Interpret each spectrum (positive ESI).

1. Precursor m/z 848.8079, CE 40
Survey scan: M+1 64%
strong (>30%): 67.0551 [C5H7+] 69.0708 [C5H9+] 71.0864 [C5H11+] 81.0707 [C6H9+] 83.0864 [C6H11+] 85.1019 [C6H13+] 95.0863 [C7H11+] 97.1019 [C7H13+] 549.5281 [C36H69O3+] 563.5423 [C37H71O3+] 575.5423 [C38H71O3+] 577.5580 [C38H73O3+]
medium (5-30%): 109.1020 [C8H13+] 111.1176 [C8H15+]
Assignment: Best ion formula, uncertain: C54H106NO5+. Elutes at 11.3 min.

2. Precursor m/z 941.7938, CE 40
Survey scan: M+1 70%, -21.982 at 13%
strong (>30%): 941.7949 [precursor]
medium (5-30%): 67.0553 [C5H7+] 71.0863 [C5H11+] 81.0708 [C6H9+] 301.7914
weak (<5%): 69.0711 [C5H9+] 74.0974 79.0553 [C6H7+] 83.0865 [C6H11+] 85.1022 [C6H13+] 91.0552 [C7H7+] 93.0708 [C7H9+] 95.0867 [C7H11+] 97.1021 [C7H13+]
Assignment: Best ion formula, uncertain: C61H106NaO5+. Elutes at 11.3 min.

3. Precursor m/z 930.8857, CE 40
strong (>30%): 67.0551 [C5H7+] 81.0707 [C6H9+] 88.1128 [C5H14N+] 95.0862 [C7H11+]
medium (5-30%): 69.0708 [C5H9+] 71.0864 [C5H11+] 79.0551 [C6H7+] 83.0863 [C6H11+] 91.0549 [C7H7+] 93.0706 [C7H9+] 109.1017 [C8H13+] 606.5547 607.5585 631.5593 [C40H73NO4+•]
Assignment: Best ion formula, uncertain: C60H116NO5+. This ion alone may not settle the call. The spectrum may be mixed. Elutes at 11.2 min.

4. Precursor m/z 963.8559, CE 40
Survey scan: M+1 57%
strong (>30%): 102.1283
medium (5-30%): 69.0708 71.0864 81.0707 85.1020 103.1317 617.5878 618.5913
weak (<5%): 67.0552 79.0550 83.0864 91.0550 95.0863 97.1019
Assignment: Low-mass fragments fit 102.1283 C6H16N+, 85.1020 C6H13+, 81.0707 C6H9+, 71.0864 C5H11+, 69.0708 C5H9+. Formula: undetermined. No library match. Elutes at 11.3 min.

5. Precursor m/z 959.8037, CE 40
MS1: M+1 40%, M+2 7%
strong (>30%): 74.0973 959.8051 [precursor]
medium (5-30%): 67.0551 [C5H7+] 69.0707 [C5H9+] 79.0551 [C6H7+] 81.0706 [C6H9+] 83.0863 [C6H11+] 88.1127 93.0707 [C7H9+] 95.0861 [C7H11+] 102.1285
weak (<5%): 91.0553 [C7H7+] 107.0866 [C8H11+] 109.1020 [C8H13+]
Assignment: Best ion formula, uncertain: C61H108NaO6+. Elutes at 11.2 min.

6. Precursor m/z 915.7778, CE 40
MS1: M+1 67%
strong (>30%): 915.7797 [precursor]
medium (5-30%): 67.0552 [C5H7+] 69.0707 [C5H9+] 71.0864 [C5H11+] 81.0706 [C6H9+] 85.1022 [C6H13+] 95.0863 [C7H11+] 264.2695 301.7860
weak (<5%): 79.0553 [C6H7+] 83.0866 [C6H11+] 97.1021 [C7H13+] 109.1022 [C8H13+] 565.5523
Assignment: Best ion formula, uncertain: C59H104NaO5+. This ion alone may not settle the call. Elutes at 11.2 min.

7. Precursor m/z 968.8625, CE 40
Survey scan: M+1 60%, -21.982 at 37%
strong (>30%): 67.0551 [C5H7+] 69.0708 [C5H9+] 79.0551 [C6H7+] 81.0707 [C6H9+] 83.0863 [C6H11+] 91.0550 [C7H7+] 93.0706 [C7H9+] 95.0862 [C7H11+] 107.0860 [C8H11+] 109.1017 [C8H13+] 121.1016 [C9H13+] 631.5671 [C39H76NaO4+] 669.5828 [C42H78NaO4+]
medium (5-30%): 617.5521 [C38H74NaO4+]
Assignment: Best ion formula, uncertain: C60H115NNaO6+. This ion alone may not settle the call. Elutes at 11.3 min.

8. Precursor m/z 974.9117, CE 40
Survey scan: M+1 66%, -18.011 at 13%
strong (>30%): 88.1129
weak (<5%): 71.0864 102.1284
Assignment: Best ion formula, uncertain: C62H120NO6+. Elutes at 11.3 min.

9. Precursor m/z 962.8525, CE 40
strong (>30%): 102.1284
medium (5-30%): 69.0708 [C5H9+] 71.0864 [C5H11+] 74.0973 85.1020 [C6H13+] 617.5875
weak (<5%): 67.0551 [C5H7+] 79.0551 81.0707 [C6H9+] 83.0863 [C6H11+] 91.0549 93.0706 95.0862 97.1018
Assignment: Best ion formula, uncertain: C63H112NO5+. The spectrum may be mixed. Elutes at 11.3 min.

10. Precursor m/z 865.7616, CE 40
strong (>30%): 67.0551 [C5H7+] 69.0708 [C5H9+] 71.0864 [C5H11+] 81.0707 [C6H9+] 83.0863 [C6H11+] 85.1020 [C6H13+] 95.0863 [C7H11+] 566.5233 578.5245 592.5399 865.7634 [precursor]
medium (5-30%): 74.0973 564.5092 591.5374
Assignment: Best ion formula, uncertain: C55H102NaO5+. This ion alone may not settle the call. The spectrum may be mixed. Elutes at 11.2 min.

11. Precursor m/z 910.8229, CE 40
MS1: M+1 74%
strong (>30%): 71.0864 [C5H11+] 85.1020 [C6H13+] 565.5565
medium (5-30%): 67.0551 [C5H7+] 69.0708 [C5H9+] 79.0551 [C6H7+] 81.0707 [C6H9+] 91.0550 [C7H7+] 93.0706 [C7H9+] 95.0863 [C7H11+] 563.5408 627.5373 [C41H71O4+] 637.5576 [C43H73O3+] 653.5523
Assignment: Best ion formula, uncertain: C59H108NO5+. Elutes at 11.2 min.

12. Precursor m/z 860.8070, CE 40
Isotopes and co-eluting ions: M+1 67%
strong (>30%): 69.0708 [C5H9+] 71.0864 [C5H11+] 81.0707 [C6H9+] 83.0863 [C6H11+] 95.0863 [C7H11+] 97.1019 [C7H13+] 561.5253 563.5410 589.5568
medium (5-30%): 67.0551 [C5H7+] 85.1020 [C6H13+] 111.1174 [C8H15+] 575.5058 [C37H67O4+] 587.5416 [C39H71O3+]
Assignment: The ion is C55H106NO5+. Likely class: Glycerolipids. Elutes at 11.2 min.

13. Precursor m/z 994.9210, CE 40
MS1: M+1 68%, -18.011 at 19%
strong (>30%): 102.1284 [C6H16N+]
medium (5-30%): 85.1020 [C6H13+]
weak (<5%): 69.0708 74.0973 [C4H12N+] 79.0551 81.0709 [C6H9+] 88.1128 91.0549 93.0706 95.0862 [C7H11+] 695.5992
Assignment: Best ion formula, uncertain: C65H120NO5+. This ion alone may not settle the call. Elutes at 11.2 min.

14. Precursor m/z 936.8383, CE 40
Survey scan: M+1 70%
strong (>30%): 71.0864 [C5H11+] 85.1020 [C6H13+] 591.5724
medium (5-30%): 67.0551 [C5H7+] 69.0708 [C5H9+] 79.0551 [C6H7+] 81.0707 [C6H9+] 83.0864 [C6H11+] 91.0551 [C7H7+] 93.0706 [C7H9+] 95.0862 [C7H11+] 97.1019 [C7H13+] 311.2372 637.5560
Assignment: Best ion formula, uncertain: C61H110NO5+. Elutes at 11.2 min.

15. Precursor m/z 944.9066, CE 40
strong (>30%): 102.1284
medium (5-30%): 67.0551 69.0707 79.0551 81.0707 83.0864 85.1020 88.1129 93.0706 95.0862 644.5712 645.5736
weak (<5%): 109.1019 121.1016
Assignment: Low-mass fragments fit 102.1284 C6H16N+, 95.0862 C7H11+, 93.0706 C7H9+, 88.1129 C5H14N+, 85.1020 C6H13+, 83.0864 C6H11+, 81.0707 C6H9+, 79.0551 C6H7+, 69.0707 C5H9+, 67.0551 C5H7+. Formula: undetermined. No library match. The spectrum may be mixed. Elutes at 11.2 min.

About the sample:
Organism: Homo sapiens; Rickettsia parkeri
Instrument: Thermo Q Exactive HF hybrid Orbitrap
Strain: A549
Treatment: Rickettsia parkeri infection
Time: 4 days
Material: A549 cells
Study: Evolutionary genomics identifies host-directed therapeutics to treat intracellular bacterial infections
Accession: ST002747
